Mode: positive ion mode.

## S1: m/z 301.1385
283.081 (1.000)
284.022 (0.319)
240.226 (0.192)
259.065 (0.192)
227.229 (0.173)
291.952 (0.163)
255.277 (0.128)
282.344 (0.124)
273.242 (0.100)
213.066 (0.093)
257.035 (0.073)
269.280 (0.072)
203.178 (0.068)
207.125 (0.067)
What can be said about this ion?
Ion formula probably C16H22NaO4+. Much of the strong signal is not assigned to this ion. tR 2.1 min.

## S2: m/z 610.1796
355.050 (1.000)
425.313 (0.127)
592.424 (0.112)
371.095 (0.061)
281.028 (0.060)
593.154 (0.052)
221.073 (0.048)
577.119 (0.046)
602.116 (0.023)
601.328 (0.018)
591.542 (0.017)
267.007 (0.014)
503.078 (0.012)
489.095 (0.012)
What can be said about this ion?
Reads as siloxane background ion. This scan alone may not settle the call. tR 2.4 min.

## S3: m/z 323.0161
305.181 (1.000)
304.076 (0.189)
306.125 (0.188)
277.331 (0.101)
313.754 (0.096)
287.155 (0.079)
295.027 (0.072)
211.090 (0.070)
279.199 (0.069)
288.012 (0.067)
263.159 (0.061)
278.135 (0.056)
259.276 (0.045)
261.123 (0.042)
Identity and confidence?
Ion formula probably C9H13N2O7P2+. This scan alone may not settle the call. tR 2.7 min.

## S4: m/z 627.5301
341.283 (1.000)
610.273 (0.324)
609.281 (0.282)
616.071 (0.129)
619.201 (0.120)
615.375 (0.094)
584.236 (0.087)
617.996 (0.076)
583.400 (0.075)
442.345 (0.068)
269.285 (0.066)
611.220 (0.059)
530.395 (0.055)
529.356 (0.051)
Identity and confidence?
Ion formula probably C41H71O4+. tR 2.8 min.

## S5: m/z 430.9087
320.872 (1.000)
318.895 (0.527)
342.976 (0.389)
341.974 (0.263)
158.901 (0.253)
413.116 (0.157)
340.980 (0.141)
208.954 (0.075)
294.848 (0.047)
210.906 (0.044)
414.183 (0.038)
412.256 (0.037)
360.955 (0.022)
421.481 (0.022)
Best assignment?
Reads as inorganic or metal-containing ion. tR 3.7 min.

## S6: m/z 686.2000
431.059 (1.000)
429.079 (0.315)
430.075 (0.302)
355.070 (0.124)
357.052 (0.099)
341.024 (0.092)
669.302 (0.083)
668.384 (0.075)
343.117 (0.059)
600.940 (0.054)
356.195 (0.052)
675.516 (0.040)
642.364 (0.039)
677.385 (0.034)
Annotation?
Tentative formulas, best first: C31H37NNaO15+ (score 0.32, explains 63%). tR 3.8 min.

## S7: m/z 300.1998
133.085 (1.000) = C6H13O3+
283.173 (0.657) = C12H27O7+
177.111 (0.321)
156.947 (0.066)
239.147 (0.053) = C10H23O6+
195.121 (0.049) = C8H19O5+
166.918 (0.028)
131.089 (0.027)
231.916 (0.027)
150.814 (0.026)
201.225 (0.025)
148.942 (0.024)
111.911 (0.024)
221.894 (0.024)
Which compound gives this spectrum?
Likely Hexaethylene glycol, OCCOCCOCCOCCOCCOCCO (C12H26O7, [M+NH4]+). This scan alone may not settle the call. tR 3.9 min.
Chance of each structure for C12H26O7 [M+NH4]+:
Hexaethylene glycol, OCCOCCOCCOCCOCCOCCO: 0.79
none of these: 0.21

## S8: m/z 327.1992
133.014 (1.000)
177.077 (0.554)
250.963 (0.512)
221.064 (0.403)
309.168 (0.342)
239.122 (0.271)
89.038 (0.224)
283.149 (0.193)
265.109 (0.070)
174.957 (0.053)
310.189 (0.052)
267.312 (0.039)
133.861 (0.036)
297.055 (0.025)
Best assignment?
Ion formula probably C14H31O8+. This scan alone may not settle the call. tR 4.1 min.

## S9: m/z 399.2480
299.125 (1.000) = C11H24O7P+
255.200 (0.112)
381.161 (0.101)
198.982 (0.091)
390.432 (0.044)
382.155 (0.037)
371.251 (0.021)
264.077 (0.021)
355.131 (0.014)
322.992 (0.014)
353.337 (0.013)
273.157 (0.012)
129.120 (0.012)
241.174 (0.011)
Identity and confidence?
Likely Tri(butoxyethyl)phosphate, CCCCOCCOP(=O)(OCCOCCCC)OCCOCCCC (C18H39O7P, [M+H]+). Likely class: Organic phosphoric acids and derivatives. This scan alone may not settle the call. tR 4.1 min.
Chance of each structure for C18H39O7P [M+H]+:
Tri(butoxyethyl)phosphate, CCCCOCCOP(=O)(OCCOCCCC)OCCOCCCC: 0.71
tris[1-(2-methylpropoxy)ethyl] phosphate, CC(C)COC(C)OP(=O)(OC(C)OCC(C)C)OC(C)OCC(C)C: 0.04
tris[2-(2-methylpropoxy)ethyl] phosphate, CC(C)COCCOP(=O)(OCCOCC(C)C)OCCOCC(C)C: 0.03
none of these: 0.22

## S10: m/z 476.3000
133.085 (1.000) = C6H13O3+
177.111 (0.268) = C8H17O4+
238.048 (0.157)
253.059 (0.100)
131.069 (0.065) = C6H11O3+
308.111 (0.053)
441.071 (0.052)
103.124 (0.050)
90.983 (0.046)
315.360 (0.044)
241.297 (0.042)
91.925 (0.041)
Which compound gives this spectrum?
Tentatively decaethylene glycol, OCCOCCOCCOCCOCCOCCOCCOCCOCCOCCO (C20H42O11, [M+NH4]+). tR 4.3 min.
Chance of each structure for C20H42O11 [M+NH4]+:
decaethylene glycol, OCCOCCOCCOCCOCCOCCOCCOCCOCCOCCO: 0.59
none of these: 0.41

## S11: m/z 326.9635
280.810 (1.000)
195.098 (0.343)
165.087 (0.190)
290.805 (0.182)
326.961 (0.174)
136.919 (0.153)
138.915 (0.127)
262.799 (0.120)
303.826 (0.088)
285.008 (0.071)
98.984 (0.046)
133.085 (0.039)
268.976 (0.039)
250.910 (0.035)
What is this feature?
Reads as inorganic or metal-containing ion. tR 5.2 min.

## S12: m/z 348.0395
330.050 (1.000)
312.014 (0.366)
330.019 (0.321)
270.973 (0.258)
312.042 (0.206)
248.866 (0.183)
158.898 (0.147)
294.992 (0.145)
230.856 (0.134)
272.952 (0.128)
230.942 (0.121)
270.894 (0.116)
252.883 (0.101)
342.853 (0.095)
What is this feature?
Reads as inorganic or metal-containing ion. tR 5.2 min.

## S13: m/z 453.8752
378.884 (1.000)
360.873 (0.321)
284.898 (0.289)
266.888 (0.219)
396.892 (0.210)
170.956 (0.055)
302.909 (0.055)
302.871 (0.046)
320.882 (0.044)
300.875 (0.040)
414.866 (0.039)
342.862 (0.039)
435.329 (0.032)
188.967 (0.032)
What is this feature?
Reads as inorganic or metal-containing ion. tR 5.9 min.

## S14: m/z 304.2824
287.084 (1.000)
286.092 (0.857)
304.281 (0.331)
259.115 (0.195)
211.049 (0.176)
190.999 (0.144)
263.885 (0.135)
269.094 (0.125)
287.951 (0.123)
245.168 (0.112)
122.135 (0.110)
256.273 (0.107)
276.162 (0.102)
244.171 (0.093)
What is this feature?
Ion formula C17H38NO3+; adduct and structure open. This scan alone may not settle the call. Much of the strong signal is not assigned to this ion. tR 6.3 min.

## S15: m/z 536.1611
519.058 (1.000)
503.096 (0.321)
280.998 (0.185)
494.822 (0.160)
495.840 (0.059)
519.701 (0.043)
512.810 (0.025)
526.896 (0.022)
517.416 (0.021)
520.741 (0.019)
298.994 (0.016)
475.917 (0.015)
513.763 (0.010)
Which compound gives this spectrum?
Reads as siloxane background ion. This scan alone may not settle the call. tR 6.5 min.

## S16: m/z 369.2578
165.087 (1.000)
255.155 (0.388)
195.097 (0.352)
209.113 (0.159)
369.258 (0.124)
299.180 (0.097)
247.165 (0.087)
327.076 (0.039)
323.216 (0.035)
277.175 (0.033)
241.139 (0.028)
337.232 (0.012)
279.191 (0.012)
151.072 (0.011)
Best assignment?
Unassigned. tR 6.6 min.

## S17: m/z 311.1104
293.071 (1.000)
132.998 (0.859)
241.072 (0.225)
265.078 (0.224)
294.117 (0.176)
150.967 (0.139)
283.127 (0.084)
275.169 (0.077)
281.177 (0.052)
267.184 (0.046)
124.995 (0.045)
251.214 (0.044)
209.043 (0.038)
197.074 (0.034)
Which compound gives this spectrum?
Ion formula probably C16H15N4O3+. This scan alone may not settle the call. Much of the strong signal is not assigned to this ion. tR 7.0 min.

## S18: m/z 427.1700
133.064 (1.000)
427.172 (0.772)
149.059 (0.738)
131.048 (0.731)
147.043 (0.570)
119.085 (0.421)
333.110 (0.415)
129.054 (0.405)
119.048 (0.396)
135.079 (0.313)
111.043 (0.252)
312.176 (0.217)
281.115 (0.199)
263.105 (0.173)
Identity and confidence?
Losses from the precursor: C6H10O4 to 281.115. By mass alone: 135.079 C9H11O+, 129.054 C6H9O3+, 119.085 C9H11+, 111.043 C6H7O2+. Tentative formulas, best first: C24H27O7+ (score 0.15, explains 90%); C22H28NaO7+ (score 0.09, explains 92%). tR 7.5 min.

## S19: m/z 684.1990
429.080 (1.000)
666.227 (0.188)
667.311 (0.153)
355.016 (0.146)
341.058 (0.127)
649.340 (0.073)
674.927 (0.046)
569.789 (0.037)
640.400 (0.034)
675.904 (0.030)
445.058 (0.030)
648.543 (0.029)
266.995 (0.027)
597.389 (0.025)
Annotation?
Reads as siloxane background ion. This scan alone may not settle the call. tR 7.6 min.

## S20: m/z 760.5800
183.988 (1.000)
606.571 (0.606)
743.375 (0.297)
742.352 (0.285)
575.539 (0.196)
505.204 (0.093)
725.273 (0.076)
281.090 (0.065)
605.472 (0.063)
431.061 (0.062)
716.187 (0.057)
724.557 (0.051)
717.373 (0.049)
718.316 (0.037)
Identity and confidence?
Ion formula probably C42H83NO8P+. tR 8.2 min.

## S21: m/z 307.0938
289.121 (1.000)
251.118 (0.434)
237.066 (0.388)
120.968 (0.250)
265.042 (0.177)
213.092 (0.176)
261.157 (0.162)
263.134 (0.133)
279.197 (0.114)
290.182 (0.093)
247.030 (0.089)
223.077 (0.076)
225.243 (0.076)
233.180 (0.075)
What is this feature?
Ion formula C19H15O4+; adduct and structure open. This scan alone may not settle the call. Much of the strong signal is not assigned to this ion. tR 8.5 min.

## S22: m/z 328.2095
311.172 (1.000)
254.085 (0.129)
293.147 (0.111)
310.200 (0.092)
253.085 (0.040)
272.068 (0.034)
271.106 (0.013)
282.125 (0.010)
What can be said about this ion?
Ion formula C17H30NO5+; adduct and structure open. This scan alone may not settle the call. tR 9.0 min.

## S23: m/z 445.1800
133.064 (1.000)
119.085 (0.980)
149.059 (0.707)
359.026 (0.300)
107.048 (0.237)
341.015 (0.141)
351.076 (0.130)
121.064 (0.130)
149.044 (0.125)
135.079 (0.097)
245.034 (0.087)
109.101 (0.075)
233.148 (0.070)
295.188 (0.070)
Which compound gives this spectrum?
By mass alone: 135.079 C9H11O+, 121.064 C8H9O+, 119.085 C9H11+, 109.101 C8H13+, 107.048 C7H7O+. Tentative formulas, best first: C24H29O8+ (score 0.10, explains 72%). tR 9.1 min.

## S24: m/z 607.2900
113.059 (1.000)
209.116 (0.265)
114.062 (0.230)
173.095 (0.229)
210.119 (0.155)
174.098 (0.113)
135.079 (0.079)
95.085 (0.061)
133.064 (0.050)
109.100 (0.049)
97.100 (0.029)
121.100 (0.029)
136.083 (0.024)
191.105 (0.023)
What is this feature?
Ion formula probably C31H44NO11+. What was isolated is the M+1 isotope of that ion. tR 9.1 min.

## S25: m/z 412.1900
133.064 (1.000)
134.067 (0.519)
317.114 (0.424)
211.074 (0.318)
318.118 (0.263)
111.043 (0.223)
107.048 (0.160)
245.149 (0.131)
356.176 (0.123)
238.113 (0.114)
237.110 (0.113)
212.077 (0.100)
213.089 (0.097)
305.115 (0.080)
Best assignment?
By mass alone: 111.043 C6H7O2+, 107.048 C7H7O+. tR 9.2 min.

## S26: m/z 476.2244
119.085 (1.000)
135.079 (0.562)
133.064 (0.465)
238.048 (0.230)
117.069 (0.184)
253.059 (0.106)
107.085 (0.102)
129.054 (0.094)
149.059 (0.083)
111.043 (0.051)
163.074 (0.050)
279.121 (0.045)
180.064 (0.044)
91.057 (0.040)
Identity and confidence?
Tentative formulas, best first: C25H34NO8+ (score 0.79, explains 89%). Assuming C25H34NO8+: main product ions: 279.121 C15H19O5+, 238.048 C14H8NO3+, 180.064 C9H10NO3+, 163.074 C10H11O2+, 149.059 C9H9O2+, 135.079 C9H11O+, 133.064 C9H9O+, 129.054 C6H9O3+, 119.085 C9H11+, 117.069 C9H9+, 111.043 C6H7O2+, 107.085 C8H11+. tR 9.3 min.

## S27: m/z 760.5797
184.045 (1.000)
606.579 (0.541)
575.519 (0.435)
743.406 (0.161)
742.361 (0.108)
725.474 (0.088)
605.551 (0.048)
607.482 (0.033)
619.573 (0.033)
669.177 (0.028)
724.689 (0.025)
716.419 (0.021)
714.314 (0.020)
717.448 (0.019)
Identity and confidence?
Ion formula probably C42H83NO8P+. This scan alone may not settle the call. tR 9.4 min.

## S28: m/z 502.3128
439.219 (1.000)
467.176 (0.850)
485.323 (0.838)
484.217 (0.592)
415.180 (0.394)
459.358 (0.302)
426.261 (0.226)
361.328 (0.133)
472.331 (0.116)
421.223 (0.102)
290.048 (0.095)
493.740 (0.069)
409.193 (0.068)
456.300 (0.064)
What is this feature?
Ion formula C29H44NO6+; adduct and structure open. This scan alone may not settle the call. Much of the strong signal is not assigned to this ion. tR 10.0 min.

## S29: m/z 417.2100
119.060 (1.000) = C7H7N2+
120.045 (0.707)
297.117 (0.252) = C12H17N4O5+
296.104 (0.191)
121.068 (0.188)
279.107 (0.080) = C12H15N4O4+
127.008 (0.074)
399.197 (0.053)
295.107 (0.053)
133.036 (0.049)
278.102 (0.048)
127.989 (0.037)
281.128 (0.036)
91.056 (0.034)
What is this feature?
Ion formula probably C21H29N4O5+. tR 10.0 min.

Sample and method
Source: Homo sapiens
Instrument: LTQ Orbitrap Velos
Preparation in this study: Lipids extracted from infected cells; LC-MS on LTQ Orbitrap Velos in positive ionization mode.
Dose: MOI 5
Method: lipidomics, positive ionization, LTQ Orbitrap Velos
Time: 60 h post-infection
Treatment: icSARS-CoV delta ORF6 mutant infection
Strain: 2B4
Material: cells
Dataset: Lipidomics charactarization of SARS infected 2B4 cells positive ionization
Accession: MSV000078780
